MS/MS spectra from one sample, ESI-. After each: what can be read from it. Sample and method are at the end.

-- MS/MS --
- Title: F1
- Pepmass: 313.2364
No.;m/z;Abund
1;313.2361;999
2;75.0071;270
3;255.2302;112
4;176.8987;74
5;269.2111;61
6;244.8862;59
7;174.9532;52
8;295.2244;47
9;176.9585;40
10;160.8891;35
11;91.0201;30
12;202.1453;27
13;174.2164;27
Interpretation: Losses from the precursor: H2O to 295.2244. Fragment formulas: 269.2111 C16H29O3-, 255.2302 C16H31O2-. Best ion formula, uncertain: C18H33O4-. Elutes at 6.4 min. Energy setting: 25.

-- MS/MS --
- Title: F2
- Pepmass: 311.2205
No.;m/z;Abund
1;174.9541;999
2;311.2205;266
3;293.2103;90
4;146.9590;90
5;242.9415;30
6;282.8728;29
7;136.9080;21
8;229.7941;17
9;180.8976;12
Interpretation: Best ion formula, uncertain: C18H31O4-. Much of the strong signal is not assigned to this ion. The spectrum may be mixed. Elutes at 6.4 min. Energy setting: 25.

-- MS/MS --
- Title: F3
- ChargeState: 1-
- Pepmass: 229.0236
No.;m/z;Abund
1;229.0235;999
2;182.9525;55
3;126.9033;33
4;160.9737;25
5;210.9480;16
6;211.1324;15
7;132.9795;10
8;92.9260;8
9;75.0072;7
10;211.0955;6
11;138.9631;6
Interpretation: Likely inorganic or metal-containing ion. (p = 0.80). Elutes at 6.4 min. Energy setting: 25.

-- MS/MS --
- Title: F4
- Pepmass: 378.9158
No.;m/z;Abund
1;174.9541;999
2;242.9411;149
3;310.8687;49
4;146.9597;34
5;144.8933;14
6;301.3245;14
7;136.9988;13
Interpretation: Likely inorganic or metal-containing ion. (p = 0.80). Elutes at 6.4 min. Energy setting: 25.

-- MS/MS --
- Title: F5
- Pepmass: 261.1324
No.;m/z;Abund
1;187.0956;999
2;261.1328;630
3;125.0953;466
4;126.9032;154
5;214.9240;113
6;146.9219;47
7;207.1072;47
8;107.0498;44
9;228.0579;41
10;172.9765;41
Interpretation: Best ion formula, uncertain: C12H21O6-. This scan alone may not settle the call. (p = 0.83). Elutes at 6.4 min. Energy setting: 25.

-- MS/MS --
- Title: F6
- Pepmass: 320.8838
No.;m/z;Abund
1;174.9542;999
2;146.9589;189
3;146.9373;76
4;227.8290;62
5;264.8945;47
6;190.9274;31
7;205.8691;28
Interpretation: Likely inorganic or metal-containing ion. (p = 0.80). Elutes at 6.4 min. Energy setting: 25.

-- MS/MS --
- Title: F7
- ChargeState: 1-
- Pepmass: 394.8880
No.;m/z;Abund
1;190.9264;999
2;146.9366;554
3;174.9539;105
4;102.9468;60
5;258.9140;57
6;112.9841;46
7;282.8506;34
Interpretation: Likely inorganic or metal-containing ion. (p = 0.80). Elutes at 6.4 min. Energy setting: 25.

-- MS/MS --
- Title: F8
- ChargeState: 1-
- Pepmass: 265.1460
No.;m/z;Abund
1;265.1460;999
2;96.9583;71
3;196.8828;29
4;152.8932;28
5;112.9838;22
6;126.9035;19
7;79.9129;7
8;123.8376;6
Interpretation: Likely inorganic or metal-containing ion. (p = 0.80). Elutes at 6.4 min. Energy setting: 25.

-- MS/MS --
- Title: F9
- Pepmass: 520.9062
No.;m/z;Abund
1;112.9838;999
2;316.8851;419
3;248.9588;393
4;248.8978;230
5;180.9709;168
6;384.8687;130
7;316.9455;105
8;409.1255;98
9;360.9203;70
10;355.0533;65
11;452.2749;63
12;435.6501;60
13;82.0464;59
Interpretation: Likely inorganic or metal-containing ion. (p = 0.80). Elutes at 6.4 min. Energy setting: 25.

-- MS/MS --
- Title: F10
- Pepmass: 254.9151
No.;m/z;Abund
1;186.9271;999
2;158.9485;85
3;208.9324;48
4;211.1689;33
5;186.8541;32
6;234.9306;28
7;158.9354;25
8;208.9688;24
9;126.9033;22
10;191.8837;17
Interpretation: Likely inorganic or metal-containing ion. (p = 0.80) The spectrum may be mixed. Elutes at 6.4 min. Energy setting: 25.

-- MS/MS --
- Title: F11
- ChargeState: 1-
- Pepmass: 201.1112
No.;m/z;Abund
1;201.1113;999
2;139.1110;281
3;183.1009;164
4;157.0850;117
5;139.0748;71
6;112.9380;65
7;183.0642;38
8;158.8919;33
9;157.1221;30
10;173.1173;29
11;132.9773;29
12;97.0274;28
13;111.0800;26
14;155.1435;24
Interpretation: Losses from the precursor: H2O to 183.1009, CO to 173.1173, CO2 to 157.1221. Best ion formula, uncertain: C10H17O4-. (p = 0.69). Elutes at 6.4 min. Energy setting: 25.

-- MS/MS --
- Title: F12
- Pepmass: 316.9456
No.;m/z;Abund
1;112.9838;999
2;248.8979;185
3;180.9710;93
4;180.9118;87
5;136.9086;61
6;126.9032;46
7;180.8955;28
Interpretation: Likely inorganic or metal-containing ion. (p = 0.80) The spectrum may be mixed. Elutes at 6.4 min. Energy setting: 25.

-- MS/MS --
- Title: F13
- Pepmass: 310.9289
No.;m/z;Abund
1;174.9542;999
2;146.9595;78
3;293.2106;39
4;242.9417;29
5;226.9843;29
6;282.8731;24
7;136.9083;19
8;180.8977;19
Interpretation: Likely inorganic or metal-containing ion. (p = 0.80). Elutes at 6.4 min. Energy setting: 25.

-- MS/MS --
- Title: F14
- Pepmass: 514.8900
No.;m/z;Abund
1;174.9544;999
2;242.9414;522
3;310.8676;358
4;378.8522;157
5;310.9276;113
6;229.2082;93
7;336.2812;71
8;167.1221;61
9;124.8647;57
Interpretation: Likely inorganic or metal-containing ion. (p = 0.80). Elutes at 6.4 min. Energy setting: 25.

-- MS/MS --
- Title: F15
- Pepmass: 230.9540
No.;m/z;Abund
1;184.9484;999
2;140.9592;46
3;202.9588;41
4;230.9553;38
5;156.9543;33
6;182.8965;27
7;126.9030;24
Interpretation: Likely inorganic or metal-containing ion. (p = 0.80). Elutes at 6.4 min. Energy setting: 25.

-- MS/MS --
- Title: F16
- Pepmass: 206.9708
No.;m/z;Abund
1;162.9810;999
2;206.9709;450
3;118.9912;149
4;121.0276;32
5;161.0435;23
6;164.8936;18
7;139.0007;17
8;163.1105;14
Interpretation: Likely inorganic or metal-containing ion. This scan alone may not settle the call. (p = 0.78). Elutes at 6.4 min. Energy setting: 25.

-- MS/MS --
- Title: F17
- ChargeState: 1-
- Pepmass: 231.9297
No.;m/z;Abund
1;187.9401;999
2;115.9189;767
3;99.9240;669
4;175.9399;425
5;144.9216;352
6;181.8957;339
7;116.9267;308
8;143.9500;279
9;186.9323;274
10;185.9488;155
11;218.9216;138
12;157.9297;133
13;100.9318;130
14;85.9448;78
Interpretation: Likely inorganic or metal-containing ion. (p = 0.80). Elutes at 6.4 min. Energy setting: 25.

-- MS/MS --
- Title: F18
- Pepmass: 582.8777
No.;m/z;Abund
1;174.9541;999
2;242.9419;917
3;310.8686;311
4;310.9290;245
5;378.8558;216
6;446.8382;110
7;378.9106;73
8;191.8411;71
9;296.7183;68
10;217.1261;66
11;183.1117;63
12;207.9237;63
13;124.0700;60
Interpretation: Likely inorganic or metal-containing ion. (p = 0.80). Elutes at 6.4 min. Energy setting: 25.

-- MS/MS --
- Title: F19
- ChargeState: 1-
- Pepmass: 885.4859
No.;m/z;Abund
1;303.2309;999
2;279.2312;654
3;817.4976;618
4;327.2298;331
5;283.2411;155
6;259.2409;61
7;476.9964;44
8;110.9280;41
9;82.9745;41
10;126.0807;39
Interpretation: Best ion formula, uncertain: C47H75NaO12P-. Elutes at 6.5 min. Energy setting: 25.

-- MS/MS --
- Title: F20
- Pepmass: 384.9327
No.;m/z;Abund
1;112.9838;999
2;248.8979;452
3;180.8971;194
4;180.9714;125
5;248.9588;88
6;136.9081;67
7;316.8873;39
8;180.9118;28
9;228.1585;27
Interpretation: Likely inorganic or metal-containing ion. (p = 0.80). Elutes at 6.5 min. Energy setting: 25.

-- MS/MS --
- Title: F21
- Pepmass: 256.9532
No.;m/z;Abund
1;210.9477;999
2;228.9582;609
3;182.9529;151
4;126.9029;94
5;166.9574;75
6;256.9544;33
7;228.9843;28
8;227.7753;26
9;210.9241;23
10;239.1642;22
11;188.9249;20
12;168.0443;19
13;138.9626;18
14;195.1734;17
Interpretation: Likely inorganic or metal-containing ion. (p = 0.80). Elutes at 6.5 min. Energy setting: 25.

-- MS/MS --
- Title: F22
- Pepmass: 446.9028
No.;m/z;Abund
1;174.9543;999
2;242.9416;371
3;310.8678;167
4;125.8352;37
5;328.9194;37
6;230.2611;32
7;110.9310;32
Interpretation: Likely inorganic or metal-containing ion. (p = 0.80). Elutes at 6.5 min. Energy setting: 25.

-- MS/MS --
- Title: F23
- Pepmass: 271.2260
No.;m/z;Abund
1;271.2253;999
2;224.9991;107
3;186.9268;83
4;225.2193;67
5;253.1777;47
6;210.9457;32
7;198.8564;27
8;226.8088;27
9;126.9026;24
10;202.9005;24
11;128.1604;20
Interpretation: Losses from the precursor: CH2O2 to 225.2193. Best ion formula, uncertain: C16H31O3-. Elutes at 6.5 min. Energy setting: 25.

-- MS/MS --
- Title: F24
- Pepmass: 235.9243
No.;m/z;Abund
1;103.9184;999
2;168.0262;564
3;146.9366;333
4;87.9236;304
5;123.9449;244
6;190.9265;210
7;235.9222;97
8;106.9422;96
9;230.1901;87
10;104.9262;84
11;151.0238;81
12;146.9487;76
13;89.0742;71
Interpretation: Likely inorganic or metal-containing ion. (p = 0.80). Elutes at 6.5 min. Energy setting: 25.

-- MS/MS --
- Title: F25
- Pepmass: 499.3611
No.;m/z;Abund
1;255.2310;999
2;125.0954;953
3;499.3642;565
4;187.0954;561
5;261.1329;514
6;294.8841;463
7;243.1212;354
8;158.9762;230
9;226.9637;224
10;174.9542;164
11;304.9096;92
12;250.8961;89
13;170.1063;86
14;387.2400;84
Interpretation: Tentative formulas, best first: C22H52N4O6P- (59% of fragment height). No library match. Elutes at 6.5 min. Energy setting: 25.

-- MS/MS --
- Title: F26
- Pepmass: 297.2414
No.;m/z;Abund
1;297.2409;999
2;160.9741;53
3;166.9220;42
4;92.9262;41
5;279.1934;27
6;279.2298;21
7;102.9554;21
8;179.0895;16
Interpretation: Losses from the precursor: H2O to 279.2298. Best ion formula, uncertain: C18H33O3-. Elutes at 6.5 min. Energy setting: 25.

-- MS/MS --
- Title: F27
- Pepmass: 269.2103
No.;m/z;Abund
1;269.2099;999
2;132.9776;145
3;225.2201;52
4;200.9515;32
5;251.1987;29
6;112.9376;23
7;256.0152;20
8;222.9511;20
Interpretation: Losses from the precursor: H2O to 251.1987, CO2 to 225.2201. The ion is C16H29O3-. This scan alone may not settle the call. Elutes at 6.5 min. Energy setting: 25.

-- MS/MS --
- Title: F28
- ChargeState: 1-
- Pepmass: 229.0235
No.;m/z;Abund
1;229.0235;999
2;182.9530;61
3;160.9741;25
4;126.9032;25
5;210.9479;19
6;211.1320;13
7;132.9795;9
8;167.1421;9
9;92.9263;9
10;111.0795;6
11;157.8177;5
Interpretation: Likely inorganic or metal-containing ion. (p = 0.80). Elutes at 6.5 min. Energy setting: 25.

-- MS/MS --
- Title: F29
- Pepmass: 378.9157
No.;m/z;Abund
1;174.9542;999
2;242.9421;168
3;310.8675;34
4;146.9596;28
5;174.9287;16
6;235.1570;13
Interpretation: Likely inorganic or metal-containing ion. (p = 0.80). Elutes at 6.5 min. Energy setting: 25.

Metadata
Instrument: Thermo Q Exactive Plus Orbitrap
Preparation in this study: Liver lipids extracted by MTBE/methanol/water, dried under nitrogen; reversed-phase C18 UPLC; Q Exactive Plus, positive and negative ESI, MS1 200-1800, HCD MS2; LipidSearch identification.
This injection: run type: pooled QC; method: negative mode, reversed phase C18; chromatography: Reversed phase; ACQUITY UPLC CSH C18 (100 x 2.1mm,1.7um); material: Liver
Project: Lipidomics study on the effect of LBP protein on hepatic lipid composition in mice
